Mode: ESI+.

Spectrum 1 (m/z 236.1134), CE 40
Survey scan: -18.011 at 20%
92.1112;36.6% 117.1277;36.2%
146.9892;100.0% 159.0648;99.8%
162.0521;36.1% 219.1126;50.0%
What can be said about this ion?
Best ion formula, uncertain: C9H18NO6+. Elutes at 26.0 min.

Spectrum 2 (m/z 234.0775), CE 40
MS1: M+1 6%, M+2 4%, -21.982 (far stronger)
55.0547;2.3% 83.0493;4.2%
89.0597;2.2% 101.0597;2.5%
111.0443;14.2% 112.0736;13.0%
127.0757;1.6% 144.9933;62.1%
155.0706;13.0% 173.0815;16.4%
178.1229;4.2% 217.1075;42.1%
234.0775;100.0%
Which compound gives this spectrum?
Ion C7H17NNaO4S+, likely [M+Na]+ of C7H17NO4S; structure open. Likely class: Organic sulfonic acids and derivatives. (p = 0.75). Elutes at 26.0 min.
Peaks: 83.0493 = C5H7O+ (C2H10NNaO3S lost); 111.0443 = C6H7O2+ (CH10NNaO2S lost); 112.0736 = C4H11NNaO+ (C3H6O3S lost); 144.9933 = C3H6NaO3S+ (C4H11NO lost); 234.0775 = C7H17NNaO4S+ (precursor)
Possible structures for C7H17NO4S [M+Na]+ (probability): C[N+](C)(CCO)CCCS(=O)(=O)[O-], p=0.35; something else, p=0.65

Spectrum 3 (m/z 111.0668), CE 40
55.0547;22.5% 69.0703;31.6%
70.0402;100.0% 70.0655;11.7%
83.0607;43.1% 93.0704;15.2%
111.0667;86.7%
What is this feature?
Composition C4H7N4+; not identified further. The spectrum may be mixed. Elutes at 25.8 min.

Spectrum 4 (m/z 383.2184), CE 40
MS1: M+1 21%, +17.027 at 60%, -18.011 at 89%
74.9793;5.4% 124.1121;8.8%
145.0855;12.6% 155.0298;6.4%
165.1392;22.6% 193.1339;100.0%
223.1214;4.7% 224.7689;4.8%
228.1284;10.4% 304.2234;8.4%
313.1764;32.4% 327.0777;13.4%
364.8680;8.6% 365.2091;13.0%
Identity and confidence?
Tentative formulas, best first: C19H31N2O6+ 0.96. If right, neutral C19H30N2O6, [M+H]+. If C19H31N2O6+: assigned ions: 365.2091 C19H29N2O5+, 313.1764 C15H25N2O5+, 193.1339 C11H17N2O+, 165.1392 C10H17N2+, 155.0298 C2H7N2O6+, 145.0855 C7H13O3+, 124.1121 C8H14N+. Neutral losses: H2O to 365.2091. Elutes at 26.0 min.

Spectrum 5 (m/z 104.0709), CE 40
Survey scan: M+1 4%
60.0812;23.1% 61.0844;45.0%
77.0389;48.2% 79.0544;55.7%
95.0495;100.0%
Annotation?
Ion C4H10NO2+, likely [M+H]+ of C4H9NO2; structure open. Much of the strong signal is not assigned to this ion. Elutes at 25.7 min.

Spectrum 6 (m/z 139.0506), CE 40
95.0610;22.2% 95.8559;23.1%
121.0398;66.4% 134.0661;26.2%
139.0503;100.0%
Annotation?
[M+H]+ of C6H6N2O2; a weak lead is Urocanic acid, O=C(O)C=Cc1cnc[nH]1 or something close to it. (p = 0.62) The spectrum may be mixed. Elutes at 25.9 min.
Peaks: 95.0610 = C5H7N2+ (CO2 lost); 121.0398 = C6H5N2O+ (H2O lost); 139.0503 = C6H7N2O2+ (precursor)
Possible structures for C6H6N2O2 [M+H]+ (probability): Urocanic acid, O=C(O)C=Cc1cnc[nH]1, p=0.48; 2-aminonicotinic acid, Nc1ncccc1C(=O)O, p=0.07; 4-aminonicotinic acid, Nc1ccncc1C(=O)O, p=0.05; something else, p=0.40

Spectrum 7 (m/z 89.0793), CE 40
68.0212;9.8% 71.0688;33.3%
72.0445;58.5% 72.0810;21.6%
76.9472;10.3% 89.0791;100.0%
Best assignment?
Neutral losses: H2O to 71.0688. The spectrum may be mixed. Elutes at 25.8 min.

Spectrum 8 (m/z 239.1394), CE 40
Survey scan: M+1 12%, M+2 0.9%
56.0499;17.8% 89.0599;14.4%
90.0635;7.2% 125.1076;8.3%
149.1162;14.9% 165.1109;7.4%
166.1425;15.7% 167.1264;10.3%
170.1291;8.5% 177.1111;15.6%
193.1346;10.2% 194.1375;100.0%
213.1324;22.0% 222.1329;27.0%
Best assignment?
Best ion formula, uncertain: C12H19N2O3+. This ion alone may not settle the call. Much of the strong signal is not assigned to this ion. Elutes at 25.7 min.

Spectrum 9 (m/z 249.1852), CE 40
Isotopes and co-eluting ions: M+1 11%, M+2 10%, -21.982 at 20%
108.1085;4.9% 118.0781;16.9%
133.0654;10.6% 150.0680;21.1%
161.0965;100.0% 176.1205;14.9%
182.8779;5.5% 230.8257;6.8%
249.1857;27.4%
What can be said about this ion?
Ion C16H25O2+, likely [M+H]+ of C16H24O2; structure open. (p = 0.75). Elutes at 25.8 min.
Peaks: 118.0781 = C9H10+•; 133.0654 = C9H9O+ (C7H16O lost); 150.0680 = C9H10O2+•; 161.0965 = C11H13O+ (C5H12O lost); 176.1205 = C12H16O+•; 249.1857 = C16H25O2+ (precursor)

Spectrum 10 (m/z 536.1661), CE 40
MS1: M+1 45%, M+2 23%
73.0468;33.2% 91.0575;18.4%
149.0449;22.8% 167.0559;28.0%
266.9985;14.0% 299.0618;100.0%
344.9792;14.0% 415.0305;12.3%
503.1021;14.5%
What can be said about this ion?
Reads as siloxane background ion. (p = 0.95). Elutes at 25.9 min.

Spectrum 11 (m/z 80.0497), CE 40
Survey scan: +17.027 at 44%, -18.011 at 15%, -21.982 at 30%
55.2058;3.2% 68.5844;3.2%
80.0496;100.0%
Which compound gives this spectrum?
Composition C5H6N+; not identified further. This scan alone may not settle the call. Elutes at 25.7 min.

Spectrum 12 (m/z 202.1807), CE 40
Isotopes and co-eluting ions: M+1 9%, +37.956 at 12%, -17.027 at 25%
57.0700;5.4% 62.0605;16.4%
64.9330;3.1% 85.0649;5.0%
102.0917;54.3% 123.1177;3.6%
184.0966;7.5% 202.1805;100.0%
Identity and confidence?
[M+H]+ of C11H23NO2; a weak lead is 4-Hydroxy-1-(2-hydroxyethyl)-2,2,6,6-tetramethylpiperidine, CC1(C)CC(O)CC(C)(C)N1CCO or something close to it. Likely class: Piperidines. (p = 0.52). Elutes at 25.9 min.
Peaks: 57.0700 = C4H9+ (C7H15NO2 lost); 62.0605 = C2H8NO+ (C9H16O lost); 85.0649 = C5H9O+ (C6H15NO lost); 102.0917 = C5H12NO+ (C6H12O lost); 123.1177 = C9H15+ (C2H9NO2 lost); 202.1805 = C11H24NO2+ (precursor)
Possible structures for C11H23NO2 [M+H]+ (probability): 4-Hydroxy-1-(2-hydroxyethyl)-2,2,6,6-tetramethylpiperidine, CC1(C)CC(O)CC(C)(C)N1CCO, p=0.39; 1-(2-hydroxyethyl)-2,2,5,6-tetramethylpiperidin-4-ol, CC1C(O)CC(C)(C)N(CCO)C1C, p=0.04; 1-(2-hydroxyethyl)-2,2,5,5-tetramethylpiperidin-4-ol, CC1(C)CN(CCO)C(C)(C)CC1O, p=0.04; something else, p=0.53

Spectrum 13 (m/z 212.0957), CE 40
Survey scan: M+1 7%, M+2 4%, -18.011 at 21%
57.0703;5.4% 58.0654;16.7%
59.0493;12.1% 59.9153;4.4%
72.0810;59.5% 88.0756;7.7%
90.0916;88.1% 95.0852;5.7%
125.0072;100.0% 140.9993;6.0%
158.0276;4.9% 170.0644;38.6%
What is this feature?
Ion C7H18NO4S+, likely [M+H]+ of C7H17NO4S; structure open. Likely class: Organic sulfonic acids and derivatives. (p = 0.74). Elutes at 25.7 min.
Peaks: 57.0703 = C4H9+ (C3H9NO4S lost); 58.0654 = C3H8N+ (C4H10O4S lost); 59.0493 = C3H7O+ (C4H11NO3S lost); 72.0810 = C4H10N+ (C3H8O4S lost); 88.0756 = C4H10NO+ (C3H8O3S lost); 90.0916 = C4H12NO+ (C3H6O3S lost); 95.0852 = C7H11+ (H7NO4S lost)
Possible structures for C7H17NO4S [M+H]+ (probability): C[N+](C)(CCO)CCCS(=O)(=O)[O-], p=0.34; CCN(CCO)CCCS(=O)(=O)O (in silico), p=0.04; something else, p=0.62

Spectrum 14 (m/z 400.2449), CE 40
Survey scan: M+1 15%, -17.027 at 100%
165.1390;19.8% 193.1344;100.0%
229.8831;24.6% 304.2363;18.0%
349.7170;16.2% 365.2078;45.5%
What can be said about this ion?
Best ion formula, uncertain: C19H34N3O6+. (p = 0.50). Elutes at 25.8 min.
Peaks: 165.1390 = C10H17N2+; 193.1344 = C11H17N2O+; 365.2078 = C19H29N2O5+ (H2O + NH3 lost)

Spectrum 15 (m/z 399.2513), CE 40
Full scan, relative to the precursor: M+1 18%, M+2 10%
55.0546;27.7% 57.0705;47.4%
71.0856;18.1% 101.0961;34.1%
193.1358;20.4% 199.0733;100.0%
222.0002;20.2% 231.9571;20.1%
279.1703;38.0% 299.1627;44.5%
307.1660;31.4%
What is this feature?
Likely Tri(butoxyethyl)phosphate, CCCCOCCOP(=O)(OCCOCCCC)OCCOCCCC or a close isomer (C18H39O7P, [M+H]+). Likely class: Organic phosphoric acids and derivatives. (p = 0.89). Elutes at 25.7 min.
Peaks: 55.0546 = C4H7+; 57.0705 = C4H9+; 71.0856 = C5H11+; 101.0961 = C6H13O+; 199.0733 = C6H16O5P+; 299.1627 = C12H28O6P+ (C6H12O lost)
Possible structures for C18H39O7P [M+H]+ (probability): Tri(butoxyethyl)phosphate, CCCCOCCOP(=O)(OCCOCCCC)OCCOCCCC, p=0.40; tris[2-(2-methylpropoxy)ethyl] phosphate, CC(C)COCCOP(=O)(OCCOCC(C)C)OCCOCC(C)C, p=0.04; something else, p=0.56

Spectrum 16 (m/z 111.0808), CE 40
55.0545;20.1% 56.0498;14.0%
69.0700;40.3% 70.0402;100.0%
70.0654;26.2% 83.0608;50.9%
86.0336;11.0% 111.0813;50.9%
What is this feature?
Neutral losses: C2H2O to 69.0700. Fragments with one fitting formula: 83.0608 C4H7N2+, 70.0654 C4H8N+, 70.0402 C2H4N3+, 69.0700 C5H9+, 56.0498 C3H6N+, 55.0545 C4H7+. The spectrum may be mixed. Elutes at 25.8 min.

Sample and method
Instrument: Thermo Q Exactive HF-X Orbitrap
Study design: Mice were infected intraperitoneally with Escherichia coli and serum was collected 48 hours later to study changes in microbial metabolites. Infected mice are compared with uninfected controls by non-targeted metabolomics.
Sample: run type: pooled QC; method: positive ion data-dependent MS/MS; material: Blood (serum); chromatography: HILIC; SeQuant ZIC- pHILIC (150 x 2.1mm,5um)
Dataset: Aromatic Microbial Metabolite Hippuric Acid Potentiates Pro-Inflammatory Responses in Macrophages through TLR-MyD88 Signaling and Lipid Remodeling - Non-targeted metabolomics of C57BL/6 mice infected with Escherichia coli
